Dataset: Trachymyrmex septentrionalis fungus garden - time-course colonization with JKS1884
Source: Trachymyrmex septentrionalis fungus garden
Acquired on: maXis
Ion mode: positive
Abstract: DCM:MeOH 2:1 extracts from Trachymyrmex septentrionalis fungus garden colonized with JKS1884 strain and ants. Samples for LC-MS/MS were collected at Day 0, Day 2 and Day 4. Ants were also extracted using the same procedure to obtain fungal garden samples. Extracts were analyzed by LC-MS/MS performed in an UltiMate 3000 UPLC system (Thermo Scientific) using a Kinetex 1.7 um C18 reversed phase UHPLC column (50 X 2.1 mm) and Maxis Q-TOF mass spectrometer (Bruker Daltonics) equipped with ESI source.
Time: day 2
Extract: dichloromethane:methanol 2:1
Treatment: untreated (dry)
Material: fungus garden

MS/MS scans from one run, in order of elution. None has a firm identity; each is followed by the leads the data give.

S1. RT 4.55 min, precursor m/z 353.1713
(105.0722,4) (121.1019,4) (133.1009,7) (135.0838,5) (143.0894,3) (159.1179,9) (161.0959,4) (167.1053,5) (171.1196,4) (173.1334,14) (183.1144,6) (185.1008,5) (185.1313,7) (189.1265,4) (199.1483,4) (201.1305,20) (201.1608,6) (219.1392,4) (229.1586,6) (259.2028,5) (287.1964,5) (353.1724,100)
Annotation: Assigned ions: 199.1483 C15H19+, 189.1265 C11H18NaO+, 173.1334 C13H17+, 167.1053 C8H16NaO2+, 159.1179 C12H15+, 133.1009 C10H13+. Composition C20H26NaO4+; not identified further.

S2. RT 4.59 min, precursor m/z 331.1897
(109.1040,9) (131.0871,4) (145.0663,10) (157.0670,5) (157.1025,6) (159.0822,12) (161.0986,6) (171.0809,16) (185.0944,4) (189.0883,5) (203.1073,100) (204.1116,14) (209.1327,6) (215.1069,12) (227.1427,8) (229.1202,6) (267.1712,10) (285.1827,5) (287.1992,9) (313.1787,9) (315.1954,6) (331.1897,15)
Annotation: Main product ions: 227.1427 C16H19O+, 215.1069 C14H15O2+, 203.1073 C13H15O2+, 171.0809 C12H11O+, 159.0822 C11H11O+, 145.0663 C10H9O+. [M+H]+ of C20H26O4; best candidate, uncertain: 15-Hydroxy-7-oxodehydroabietic acid, CC(C)(O)c1ccc2c(c1)C(=O)CC1C(C)(C(=O)O)CCCC21C. Class: Prenol lipids.
Candidates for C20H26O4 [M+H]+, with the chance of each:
  15-Hydroxy-7-oxodehydroabietic acid, CC(C)(O)c1ccc2c(c1)C(=O)CC1C(C)(C(=O)O)CCCC21C 59%
  not listed 41%

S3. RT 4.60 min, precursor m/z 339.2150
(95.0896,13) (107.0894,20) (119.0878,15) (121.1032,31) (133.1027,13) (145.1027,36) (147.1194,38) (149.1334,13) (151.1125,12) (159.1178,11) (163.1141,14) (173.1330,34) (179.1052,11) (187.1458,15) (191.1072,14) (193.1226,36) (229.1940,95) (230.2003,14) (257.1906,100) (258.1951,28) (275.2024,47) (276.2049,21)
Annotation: Losses from the precursor: CH2O2 + H2O to 275.2024. Composition C19H31O5+; not identified further. This scan alone may not settle the call.

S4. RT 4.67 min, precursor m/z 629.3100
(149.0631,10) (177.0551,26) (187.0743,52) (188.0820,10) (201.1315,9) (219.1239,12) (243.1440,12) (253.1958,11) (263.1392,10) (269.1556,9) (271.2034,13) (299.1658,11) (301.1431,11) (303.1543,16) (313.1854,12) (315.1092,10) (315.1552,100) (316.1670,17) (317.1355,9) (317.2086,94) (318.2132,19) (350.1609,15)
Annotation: Composition C38H45O8+; not identified further. This scan alone may not settle the call.

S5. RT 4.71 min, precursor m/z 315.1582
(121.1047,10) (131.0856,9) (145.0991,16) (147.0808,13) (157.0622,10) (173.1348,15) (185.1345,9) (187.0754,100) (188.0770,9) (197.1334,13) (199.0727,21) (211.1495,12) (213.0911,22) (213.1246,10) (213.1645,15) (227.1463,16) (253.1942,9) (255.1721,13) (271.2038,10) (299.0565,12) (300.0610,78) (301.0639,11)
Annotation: Fragments: 213.1645 C16H21+, 213.0911 C14H13O2+, 211.1495 C16H19+, 197.1334 C15H17+, 187.0754 C12H11O2+, 147.0808 C10H11O+. C19H23O4+; most likely C19H22O4 as [M+H]+. No structure assigned.

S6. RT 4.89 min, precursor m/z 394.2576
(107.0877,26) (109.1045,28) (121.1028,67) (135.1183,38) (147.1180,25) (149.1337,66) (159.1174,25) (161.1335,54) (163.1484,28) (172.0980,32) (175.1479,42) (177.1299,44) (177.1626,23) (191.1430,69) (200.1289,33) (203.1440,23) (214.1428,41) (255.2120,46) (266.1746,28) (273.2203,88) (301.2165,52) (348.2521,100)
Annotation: Peaks explained: 191.1430 C13H19O+, 149.1337 C11H17+, 121.1028 C9H13+. C22H36NO5+; most likely C22H35NO5 as [M+H]+. No structure assigned.

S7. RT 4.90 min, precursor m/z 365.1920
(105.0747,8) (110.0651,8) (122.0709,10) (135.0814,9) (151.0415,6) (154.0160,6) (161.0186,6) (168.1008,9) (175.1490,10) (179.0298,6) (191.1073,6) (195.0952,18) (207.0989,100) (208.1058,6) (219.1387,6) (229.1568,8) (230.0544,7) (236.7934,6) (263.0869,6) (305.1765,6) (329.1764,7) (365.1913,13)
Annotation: Tentative composition C18H30NaO6+. This scan alone may not settle the call.

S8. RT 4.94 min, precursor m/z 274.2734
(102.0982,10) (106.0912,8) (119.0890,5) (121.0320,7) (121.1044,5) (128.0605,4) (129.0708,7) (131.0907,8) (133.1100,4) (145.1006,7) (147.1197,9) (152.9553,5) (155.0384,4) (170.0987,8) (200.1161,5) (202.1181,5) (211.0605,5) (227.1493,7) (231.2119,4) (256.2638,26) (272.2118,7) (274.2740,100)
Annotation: Losses from the precursor: H2O to 256.2638. Composition C16H36NO2+; not identified further.

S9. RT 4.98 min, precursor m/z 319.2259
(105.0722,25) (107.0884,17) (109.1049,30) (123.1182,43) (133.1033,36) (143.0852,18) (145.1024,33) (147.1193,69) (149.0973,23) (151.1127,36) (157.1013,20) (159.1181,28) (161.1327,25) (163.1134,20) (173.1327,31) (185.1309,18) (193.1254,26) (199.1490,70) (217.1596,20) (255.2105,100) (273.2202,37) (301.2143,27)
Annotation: Losses from the precursor: CH2O2 + H2O to 255.2105. Assigned ions: 255.2105 C19H27+, 199.1490 C15H19+. C20H31O3+; most likely C20H30O3 as [M+H]+. No structure assigned. Class: Prenol lipids.
Candidates, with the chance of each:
  Isosteviol, CC12CCC3C(CCC4C(C)(C(=O)O)CCCC34C)(CC1=O)C2 as [M+H]+ 12%
  Steviol, C=C1CC23CCC4C(C)(C(=O)O)CCCC4(C)C2CCC1(O)C3 as [M+H]+ 9%
  C=C1CCC2C(C)(C(=O)O)CCCC2(C)C1CCC(=CCO)CO as [M+H-H2O]+ 7%
  CC(C)C1=CC2(O)CCC3C(C)(C)CCCC34C(=O)OC24CC1 as [M+H]+ 5%
  not listed 67%

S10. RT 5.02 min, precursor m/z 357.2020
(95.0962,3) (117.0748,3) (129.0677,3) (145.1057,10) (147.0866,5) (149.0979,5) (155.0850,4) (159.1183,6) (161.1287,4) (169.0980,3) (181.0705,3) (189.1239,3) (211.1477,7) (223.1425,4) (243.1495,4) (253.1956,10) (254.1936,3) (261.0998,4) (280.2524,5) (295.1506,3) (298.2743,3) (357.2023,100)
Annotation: Losses from the precursor: C6H10O4 to 211.1477. Fragments with one fitting formula: 159.1183 C12H15+, 149.0979 C10H13O+. Formula: undetermined. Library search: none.

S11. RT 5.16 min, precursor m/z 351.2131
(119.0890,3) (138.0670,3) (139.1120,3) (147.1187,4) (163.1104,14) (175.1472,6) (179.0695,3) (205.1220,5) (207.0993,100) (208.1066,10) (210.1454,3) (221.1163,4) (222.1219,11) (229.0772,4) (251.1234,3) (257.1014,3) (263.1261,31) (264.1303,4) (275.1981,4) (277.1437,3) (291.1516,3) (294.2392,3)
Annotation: C18H32NaO5+; most likely C18H32O5 as [M+Na]+. No structure assigned. This scan alone may not settle the call.

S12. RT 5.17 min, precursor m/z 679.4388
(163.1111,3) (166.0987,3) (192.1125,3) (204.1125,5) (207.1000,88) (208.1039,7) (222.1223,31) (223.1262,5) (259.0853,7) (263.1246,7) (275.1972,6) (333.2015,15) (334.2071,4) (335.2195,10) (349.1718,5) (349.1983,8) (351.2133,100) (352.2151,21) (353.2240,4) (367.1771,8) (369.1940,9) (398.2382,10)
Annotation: Tentative composition C36H64NaO10+.

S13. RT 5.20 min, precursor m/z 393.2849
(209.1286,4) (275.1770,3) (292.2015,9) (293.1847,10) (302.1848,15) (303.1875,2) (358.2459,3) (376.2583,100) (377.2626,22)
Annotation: Tentative composition C21H37N4O3+. Another ion of the same compound would help confirm this.

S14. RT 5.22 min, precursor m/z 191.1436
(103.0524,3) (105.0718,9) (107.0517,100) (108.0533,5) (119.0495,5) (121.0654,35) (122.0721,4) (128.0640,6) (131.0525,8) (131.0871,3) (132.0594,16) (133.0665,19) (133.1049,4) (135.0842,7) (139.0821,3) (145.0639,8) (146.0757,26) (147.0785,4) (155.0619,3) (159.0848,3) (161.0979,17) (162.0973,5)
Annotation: Composition C13H19O+; not identified further. This scan alone may not settle the call. Much of the strong signal is not assigned to this ion.

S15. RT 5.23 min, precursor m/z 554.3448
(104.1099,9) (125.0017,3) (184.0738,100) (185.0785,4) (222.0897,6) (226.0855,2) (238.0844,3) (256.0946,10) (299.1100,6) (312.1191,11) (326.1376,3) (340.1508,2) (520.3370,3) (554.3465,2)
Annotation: Main product ions: 256.0946 C8H19NO6P+, 222.0897 C8H17NO4P+, 184.0738 C5H15NO4P+. C26H53NO9P+; most likely C26H52NO9P as [M+H]+. No structure assigned.
Candidates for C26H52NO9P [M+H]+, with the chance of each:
  CC(=O)OC(COCCCCCCCCCCCCCCCC(=O)O)COP(=O)([O-])OCC[N+](C)(C)C 24%
  CCCCCCCCC1OC1CCCCCCCC(=O)OCC(COP(=O)([O-])OCC[N+](C)(C)C)OO (in silico) 5%
  not listed 71%

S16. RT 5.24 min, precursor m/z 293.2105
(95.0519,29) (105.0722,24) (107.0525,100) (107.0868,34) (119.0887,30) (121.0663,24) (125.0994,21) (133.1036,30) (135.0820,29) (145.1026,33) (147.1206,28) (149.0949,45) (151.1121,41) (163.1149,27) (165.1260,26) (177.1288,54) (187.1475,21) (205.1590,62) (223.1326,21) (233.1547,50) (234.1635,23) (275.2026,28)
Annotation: Losses from the precursor: H2O to 275.2026. Main product ions: 233.1547 C15H21O2+, 205.1590 C14H21O+, 177.1288 C12H17O+. Composition C18H29O3+; not identified further.

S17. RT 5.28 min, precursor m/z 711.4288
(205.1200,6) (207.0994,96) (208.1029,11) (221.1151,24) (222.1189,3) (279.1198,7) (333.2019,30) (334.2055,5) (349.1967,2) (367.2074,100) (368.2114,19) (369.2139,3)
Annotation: Peaks explained: 279.1198 C22H15+, 221.1151 C11H18NaO3+, 207.0994 C10H16NaO3+, 205.1200 C11H18NaO2+. Tentative composition C36H64NaO12+.

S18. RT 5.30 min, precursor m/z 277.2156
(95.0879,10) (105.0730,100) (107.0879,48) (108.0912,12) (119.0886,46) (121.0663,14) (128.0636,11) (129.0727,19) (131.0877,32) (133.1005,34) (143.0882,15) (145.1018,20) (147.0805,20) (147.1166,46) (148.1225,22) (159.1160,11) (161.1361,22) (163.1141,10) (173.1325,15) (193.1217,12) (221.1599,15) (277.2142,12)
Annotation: Composition C18H29O2+; not identified further. This scan alone may not settle the call. Much of the strong signal is not assigned to this ion.

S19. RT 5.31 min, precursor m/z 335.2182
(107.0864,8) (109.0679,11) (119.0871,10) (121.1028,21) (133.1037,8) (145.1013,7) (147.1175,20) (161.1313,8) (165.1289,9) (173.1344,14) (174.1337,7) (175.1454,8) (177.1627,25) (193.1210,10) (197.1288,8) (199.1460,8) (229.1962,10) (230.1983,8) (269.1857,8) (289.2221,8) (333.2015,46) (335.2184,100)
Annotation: Fragments with one fitting formula: 173.1344 C13H17+, 165.1289 C11H17O+, 121.1028 C9H13+, 119.0871 C9H11+, 107.0864 C8H11+. Formula: undetermined. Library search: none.

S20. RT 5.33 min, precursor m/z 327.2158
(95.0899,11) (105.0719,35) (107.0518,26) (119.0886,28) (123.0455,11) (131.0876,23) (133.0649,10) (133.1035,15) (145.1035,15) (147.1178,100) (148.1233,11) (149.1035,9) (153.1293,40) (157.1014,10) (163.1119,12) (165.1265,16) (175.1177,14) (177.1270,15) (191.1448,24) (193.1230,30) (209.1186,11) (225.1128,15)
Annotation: Main product ions: 193.1230 C12H17O2+, 191.1448 C13H19O+, 147.1178 C11H15+. C18H31O5+; most likely C18H30O5 as [M+H]+. No structure assigned.

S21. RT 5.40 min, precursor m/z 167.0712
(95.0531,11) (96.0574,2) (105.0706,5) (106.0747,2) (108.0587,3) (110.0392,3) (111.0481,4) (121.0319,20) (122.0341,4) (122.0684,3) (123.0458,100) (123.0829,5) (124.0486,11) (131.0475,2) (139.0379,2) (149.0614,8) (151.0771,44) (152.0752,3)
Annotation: Tentative composition C9H11O3+.

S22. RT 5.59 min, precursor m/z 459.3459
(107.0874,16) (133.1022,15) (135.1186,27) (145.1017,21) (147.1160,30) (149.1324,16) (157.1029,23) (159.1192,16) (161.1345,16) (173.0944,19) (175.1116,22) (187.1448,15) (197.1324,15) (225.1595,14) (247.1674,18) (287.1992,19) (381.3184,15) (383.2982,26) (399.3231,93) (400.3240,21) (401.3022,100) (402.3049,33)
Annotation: Fragments: 383.2982 C26H39O2+, 135.1186 C10H15+. Tentative composition C29H47O4+.
